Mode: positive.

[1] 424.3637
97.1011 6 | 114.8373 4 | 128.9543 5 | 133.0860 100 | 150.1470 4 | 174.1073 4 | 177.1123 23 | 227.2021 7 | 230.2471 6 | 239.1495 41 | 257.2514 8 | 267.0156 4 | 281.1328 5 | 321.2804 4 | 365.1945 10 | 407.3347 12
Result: Likely Laureth-5, CCCCCCCCCCCCOCCOCCOCCOCCOCCO or a close isomer (C22H46O6, [M+NH4]+). Likely class: Organooxygen compounds. RT 17.5 min.
Candidates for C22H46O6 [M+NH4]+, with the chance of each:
Laureth-5, CCCCCCCCCCCCOCCOCCOCCOCCOCCO 0.39
not listed 0.61
Peak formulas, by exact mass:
97.1011 C7H13+
230.2471 C14H32NO+
239.1495 C10H23O6+
407.3347 C22H47O6+ (NH3 lost)

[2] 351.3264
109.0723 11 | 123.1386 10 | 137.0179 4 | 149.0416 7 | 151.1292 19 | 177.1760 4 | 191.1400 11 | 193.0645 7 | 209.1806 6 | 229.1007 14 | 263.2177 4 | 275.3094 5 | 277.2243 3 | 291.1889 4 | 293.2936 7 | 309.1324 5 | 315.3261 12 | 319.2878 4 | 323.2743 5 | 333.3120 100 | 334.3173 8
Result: Ion formula probably C23H43O2+. A better scan would help confirm this. RT 17.6 min.

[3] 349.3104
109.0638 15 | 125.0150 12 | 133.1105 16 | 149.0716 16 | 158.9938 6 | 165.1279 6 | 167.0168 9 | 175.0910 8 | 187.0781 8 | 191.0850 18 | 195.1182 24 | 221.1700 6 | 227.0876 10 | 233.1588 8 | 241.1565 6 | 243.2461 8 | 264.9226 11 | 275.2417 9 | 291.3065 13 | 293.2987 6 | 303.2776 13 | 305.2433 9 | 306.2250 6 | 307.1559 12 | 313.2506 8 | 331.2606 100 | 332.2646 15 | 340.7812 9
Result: Ion formula C23H41O2+; adduct and structure open. A better scan would help confirm this. Some main peaks are unassigned, so the spectrum may be mixed. RT 17.6 min.

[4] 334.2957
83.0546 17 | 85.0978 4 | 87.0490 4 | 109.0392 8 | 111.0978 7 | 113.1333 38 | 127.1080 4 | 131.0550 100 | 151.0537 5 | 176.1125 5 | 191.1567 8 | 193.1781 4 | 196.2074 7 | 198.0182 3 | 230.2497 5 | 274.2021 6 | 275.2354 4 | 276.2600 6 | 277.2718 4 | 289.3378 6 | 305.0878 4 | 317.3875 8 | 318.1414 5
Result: Ion formula probably C18H40NO4+. A better scan would help confirm this. Some main peaks are unassigned, so the spectrum may be mixed. RT 17.6 min.

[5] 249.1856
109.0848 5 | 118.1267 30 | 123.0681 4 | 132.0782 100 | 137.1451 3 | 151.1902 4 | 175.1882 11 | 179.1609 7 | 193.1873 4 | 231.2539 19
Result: Ion formula probably C16H25O2+. A better scan would help confirm this. Some main peaks are unassigned, so the spectrum may be mixed. RT 17.6 min.

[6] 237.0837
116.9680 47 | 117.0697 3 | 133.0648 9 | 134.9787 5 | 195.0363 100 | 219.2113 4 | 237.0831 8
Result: Probably not a sample metabolite as such: calcium adduct ion, CaC8H21O3S+. RT 17.7 min.

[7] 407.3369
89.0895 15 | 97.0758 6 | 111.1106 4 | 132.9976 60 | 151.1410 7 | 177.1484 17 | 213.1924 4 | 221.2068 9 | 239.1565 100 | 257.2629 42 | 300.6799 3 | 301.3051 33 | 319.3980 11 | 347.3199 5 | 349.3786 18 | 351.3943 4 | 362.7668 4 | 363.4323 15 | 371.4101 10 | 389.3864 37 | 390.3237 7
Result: Ion formula probably C22H47O6+. A better scan would help confirm this. Some main peaks are unassigned, so the spectrum may be mixed. RT 17.7 min.

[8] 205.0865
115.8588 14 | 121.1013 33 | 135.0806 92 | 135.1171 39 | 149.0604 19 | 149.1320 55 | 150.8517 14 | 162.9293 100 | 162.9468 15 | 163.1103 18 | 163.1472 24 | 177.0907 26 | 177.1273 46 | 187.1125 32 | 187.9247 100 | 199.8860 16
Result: Ion formula probably C12H13O3+. This spectrum alone may not be enough to confirm it. RT 17.7 min.

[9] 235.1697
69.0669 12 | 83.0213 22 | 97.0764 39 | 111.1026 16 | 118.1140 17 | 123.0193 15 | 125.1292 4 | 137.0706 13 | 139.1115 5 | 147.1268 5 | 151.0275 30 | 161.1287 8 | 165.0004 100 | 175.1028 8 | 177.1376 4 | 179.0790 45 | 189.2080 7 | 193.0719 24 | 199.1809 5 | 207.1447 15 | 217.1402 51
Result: Ion formula probably C15H23O2+. A better scan would help confirm this. Some main peaks are unassigned, so the spectrum may be mixed. RT 17.8 min.

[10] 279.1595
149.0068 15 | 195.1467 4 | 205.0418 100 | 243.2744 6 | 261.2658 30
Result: Ion formula C16H23O4+; adduct and structure open. A better scan would help confirm this. Some main peaks are unassigned, so the spectrum may be mixed. RT 17.8 min.

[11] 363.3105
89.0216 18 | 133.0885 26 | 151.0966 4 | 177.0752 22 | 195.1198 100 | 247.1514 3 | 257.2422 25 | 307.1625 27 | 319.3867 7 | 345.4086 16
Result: Ion formula probably C20H43O5+. Some main peaks are unassigned, so the spectrum may be mixed. RT 17.8 min.

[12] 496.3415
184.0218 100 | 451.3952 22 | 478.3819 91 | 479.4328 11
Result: Ion formula probably C24H51NO7P+. A better scan would help confirm this. Some main peaks are unassigned, so the spectrum may be mixed. RT 18.0 min.

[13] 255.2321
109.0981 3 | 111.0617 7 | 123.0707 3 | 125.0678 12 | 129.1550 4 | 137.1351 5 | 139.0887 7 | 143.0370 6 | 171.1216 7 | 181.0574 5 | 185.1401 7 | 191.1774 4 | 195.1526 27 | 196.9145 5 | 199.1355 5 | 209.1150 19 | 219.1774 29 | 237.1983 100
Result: Ion formula C16H31O2+; adduct and structure open. A better scan would help confirm this. Some main peaks are unassigned, so the spectrum may be mixed. RT 18.0 min.

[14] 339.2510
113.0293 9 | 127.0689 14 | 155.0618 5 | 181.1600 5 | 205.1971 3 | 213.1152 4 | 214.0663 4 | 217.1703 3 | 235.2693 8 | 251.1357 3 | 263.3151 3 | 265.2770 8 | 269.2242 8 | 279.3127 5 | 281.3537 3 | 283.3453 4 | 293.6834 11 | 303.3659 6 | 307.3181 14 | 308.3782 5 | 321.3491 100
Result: Ion formula probably C18H36NaO4+. A better scan would help confirm this. Some main peaks are unassigned, so the spectrum may be mixed. RT 18.0 min.

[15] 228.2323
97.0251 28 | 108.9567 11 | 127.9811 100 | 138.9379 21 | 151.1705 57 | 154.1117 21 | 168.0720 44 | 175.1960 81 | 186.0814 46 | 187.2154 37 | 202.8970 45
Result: Ion formula probably C14H30NO+. A better scan would help confirm this. Some main peaks are unassigned, so the spectrum may be mixed. RT 18.1 min.

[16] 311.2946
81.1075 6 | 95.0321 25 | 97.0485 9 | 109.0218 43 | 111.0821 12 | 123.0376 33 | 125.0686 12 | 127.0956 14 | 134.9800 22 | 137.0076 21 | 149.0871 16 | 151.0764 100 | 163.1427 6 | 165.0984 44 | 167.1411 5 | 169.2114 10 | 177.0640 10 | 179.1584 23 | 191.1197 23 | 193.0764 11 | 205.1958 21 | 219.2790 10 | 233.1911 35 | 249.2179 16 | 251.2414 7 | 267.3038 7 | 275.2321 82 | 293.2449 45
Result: Ion formula probably C20H39O2+. Some main peaks are unassigned, so the spectrum may be mixed. RT 18.2 min.

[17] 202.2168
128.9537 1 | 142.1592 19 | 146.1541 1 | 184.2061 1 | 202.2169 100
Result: Ion C12H28NO+, likely [M+H]+ of C12H27NO; structure open. RT 18.2 min.
Peak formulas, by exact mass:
142.1592 C9H20N+ (C3H8O lost)
146.1541 C8H20NO+ (C4H8 lost)
184.2061 C12H26N+ (H2O lost)
202.2169 precursor

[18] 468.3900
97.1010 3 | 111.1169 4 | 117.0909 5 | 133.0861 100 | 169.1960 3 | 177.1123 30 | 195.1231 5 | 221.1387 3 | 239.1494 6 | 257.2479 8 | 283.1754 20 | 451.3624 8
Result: Tentatively Hexaethylene glycol monododecyl ether, CCCCCCCCCCCCOCCOCCOCCOCCOCCOCCO or a related isomer (C24H50O7, [M+NH4]+). Likely class: Organooxygen compounds. RT 18.2 min.
Candidates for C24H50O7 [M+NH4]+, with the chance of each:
Hexaethylene glycol monododecyl ether, CCCCCCCCCCCCOCCOCCOCCOCCOCCOCCO 0.41
not listed 0.59
Peak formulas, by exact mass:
117.0909 C6H13O2+
195.1231 C8H19O5+
239.1494 C10H23O6+
257.2479 C16H33O2+
283.1754 C12H27O7+
451.3624 C24H51O7+ (NH3 lost)

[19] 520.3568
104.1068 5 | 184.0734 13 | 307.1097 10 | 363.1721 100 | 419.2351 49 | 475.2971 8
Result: Ion C30H51NO4P+, likely [M+NH4]+ of C30H47O4P; structure open. RT 18.3 min.
Candidates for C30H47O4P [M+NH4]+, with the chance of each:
bis(2,4-ditert-butylphenyl) ethyl phosphate, CCOP(=O)(Oc1ccc(C(C)(C)C)cc1C(C)(C)C)Oc1ccc(C(C)(C)C)cc1C(C)(C)C 0.39
not listed 0.61
Peak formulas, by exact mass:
184.0734 C5H15NO4P+
307.1097 C16H20O4P+
363.1721 C20H28O4P+
419.2351 C24H36O4P+
475.2971 C28H44O4P+ (C2H7N lost)

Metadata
Sample origin: Homo sapiens
Acquired on: LTQ Orbitrap Velos
Preparation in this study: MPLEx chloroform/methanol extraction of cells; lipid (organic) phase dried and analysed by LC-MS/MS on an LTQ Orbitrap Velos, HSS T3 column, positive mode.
Sample metadata: method: lipidomics LC-MS/MS, positive mode, HSS T3, LTQ Orbitrap Velos; treatment: mock infection (no virus); time: 0 h; material: primary lung fibroblasts
Title: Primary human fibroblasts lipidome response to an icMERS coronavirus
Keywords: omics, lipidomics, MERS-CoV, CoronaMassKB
